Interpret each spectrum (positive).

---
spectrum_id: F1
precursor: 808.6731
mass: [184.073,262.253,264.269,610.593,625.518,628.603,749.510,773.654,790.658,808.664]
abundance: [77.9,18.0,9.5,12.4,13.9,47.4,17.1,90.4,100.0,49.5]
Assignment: Losses from the precursor: H2O to 790.658, C6H12O6 to 628.603. RT = 7.6 min

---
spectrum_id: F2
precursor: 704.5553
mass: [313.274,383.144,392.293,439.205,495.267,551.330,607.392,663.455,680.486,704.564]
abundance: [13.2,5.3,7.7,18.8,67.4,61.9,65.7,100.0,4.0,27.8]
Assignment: Ion formula C39H79NO7P+; adduct and structure open. Some main peaks are unassigned, so the spectrum may be mixed. RT = 7.7 min

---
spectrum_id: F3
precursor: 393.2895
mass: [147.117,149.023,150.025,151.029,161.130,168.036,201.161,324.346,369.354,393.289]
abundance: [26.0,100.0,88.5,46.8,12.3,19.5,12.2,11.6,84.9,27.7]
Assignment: By mass alone: 147.117 C11H15+. RT = 8.1 min

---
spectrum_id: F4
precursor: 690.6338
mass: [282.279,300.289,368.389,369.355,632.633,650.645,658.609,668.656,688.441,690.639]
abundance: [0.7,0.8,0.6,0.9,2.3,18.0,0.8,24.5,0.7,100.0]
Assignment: Ion formula C42H85NNaO4+; adduct and structure open. Another ion of the same compound would help confirm this. RT = 8.7 min

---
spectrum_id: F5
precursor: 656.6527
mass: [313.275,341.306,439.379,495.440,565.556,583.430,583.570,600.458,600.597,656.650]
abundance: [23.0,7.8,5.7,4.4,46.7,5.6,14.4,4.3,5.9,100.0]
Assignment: Formula candidates: C41H86NO4+, score 0.10. RT = 9.0 min

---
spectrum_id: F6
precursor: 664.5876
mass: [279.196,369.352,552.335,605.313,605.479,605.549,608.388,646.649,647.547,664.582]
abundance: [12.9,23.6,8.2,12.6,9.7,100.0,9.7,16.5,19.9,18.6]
label: ["C17H27O3+",null,null,null,null,null,null,null,null,"C39H79NNaO5+ (precursor)"]
Assignment: Best ion formula, uncertain: C39H79NNaO5+. Another ion of the same compound would help confirm this. RT = 9.0 min

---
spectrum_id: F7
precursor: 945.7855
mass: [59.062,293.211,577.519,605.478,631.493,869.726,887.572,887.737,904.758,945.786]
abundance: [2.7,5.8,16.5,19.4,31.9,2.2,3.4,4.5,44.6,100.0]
label: ["C2H7N2+","C18H29O3+",null,null,null,null,null,null,"C55H102NO8+ loss of C2H3N","C57H105N2O8+ (precursor)"]
Assignment: Best ion formula, uncertain: C57H105N2O8+. Another ion of the same compound would help confirm this. RT = 9.1 min

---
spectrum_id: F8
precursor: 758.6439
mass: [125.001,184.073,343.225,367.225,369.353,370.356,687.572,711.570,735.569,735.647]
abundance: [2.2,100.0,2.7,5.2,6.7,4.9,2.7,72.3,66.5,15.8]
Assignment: A weak lead: CerP 44:1;O2, C44H88NO6P, [M+H]+. RT = 9.2 min

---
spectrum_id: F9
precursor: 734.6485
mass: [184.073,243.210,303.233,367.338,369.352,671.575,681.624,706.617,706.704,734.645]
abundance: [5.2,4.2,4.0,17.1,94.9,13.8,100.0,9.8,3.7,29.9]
label: [null,"C18H27+","C20H31O2+","C27H43+","C27H45+","C47H75O2+ loss of C2H9NO","C46H81O3+ loss of C3H3N","C47H80NO3+ loss of C2H4",null,"C49H84NO3+ (precursor)"]
Assignment: Ion C49H84NO3+, likely [M+NH4]+ of C49H80O3; structure open. Likely class: Steroids and steroid derivatives. RT = 9.3 min.
Chance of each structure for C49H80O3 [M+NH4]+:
CCCCCc1oc(C=CCCCCCCCCC(=O)OC2CCC3(C)C(=CCC4C3CCC3(C)C(C(C)CCCC(C)C)CCC43)C2)c(C)c1C, p=20%
other, p=80%

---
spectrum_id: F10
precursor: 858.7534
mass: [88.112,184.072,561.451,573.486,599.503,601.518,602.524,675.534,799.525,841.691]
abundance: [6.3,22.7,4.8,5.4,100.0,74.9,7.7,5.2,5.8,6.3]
label: [null,null,"C35H61O5+","C37H65O4+","C39H67O4+","C39H69O4+",null,null,null,null]
Assignment: Best ion formula, uncertain: C54H100NO6+. RT = 9.5 min

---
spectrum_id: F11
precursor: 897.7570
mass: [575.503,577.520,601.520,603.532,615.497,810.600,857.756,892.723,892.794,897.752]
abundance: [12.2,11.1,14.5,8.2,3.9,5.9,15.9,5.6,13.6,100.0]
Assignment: Ion C55H102NaO7+, likely [M+Na]+ of C55H102O7; structure open. RT = 9.5 min

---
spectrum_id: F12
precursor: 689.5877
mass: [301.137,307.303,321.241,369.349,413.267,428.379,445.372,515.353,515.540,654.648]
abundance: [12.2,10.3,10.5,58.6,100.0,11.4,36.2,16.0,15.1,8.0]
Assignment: Best ion formula, uncertain: C47H77O3+. Some main peaks are unassigned, so the spectrum may be mixed. RT = 9.6 min

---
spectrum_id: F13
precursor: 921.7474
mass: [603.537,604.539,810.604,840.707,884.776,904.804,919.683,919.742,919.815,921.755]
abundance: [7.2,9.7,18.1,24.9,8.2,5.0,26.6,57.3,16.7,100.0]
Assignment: Best ion formula, uncertain: C57H102NaO7+. Another ion of the same compound would help confirm this. RT = 9.6 min

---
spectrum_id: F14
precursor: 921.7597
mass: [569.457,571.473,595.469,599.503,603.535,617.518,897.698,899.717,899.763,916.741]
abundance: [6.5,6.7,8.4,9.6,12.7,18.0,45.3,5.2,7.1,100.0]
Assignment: Best ion formula, uncertain: C57H102NaO7+. Another ion of the same compound would help confirm this. RT = 9.8 min

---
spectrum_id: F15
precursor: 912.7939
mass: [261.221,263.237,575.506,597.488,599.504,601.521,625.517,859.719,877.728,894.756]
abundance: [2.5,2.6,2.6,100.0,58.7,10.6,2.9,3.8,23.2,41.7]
label: [null,null,null,"C39H65O4+","C39H67O4+","C39H69O4+",null,null,null,null]
Assignment: Ion C58H106NO6+, likely [M+NH4]+ of C58H102O6; structure open. Likely class: Glycerolipids. A better scan would help confirm this. RT = 9.9 min

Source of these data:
Species: Mus musculus
Preparation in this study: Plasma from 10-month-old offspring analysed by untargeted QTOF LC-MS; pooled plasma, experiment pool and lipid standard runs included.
Time: 10 months
Material: plasma
Treatment: maternal Western high-fat diet, no BPA
Dataset: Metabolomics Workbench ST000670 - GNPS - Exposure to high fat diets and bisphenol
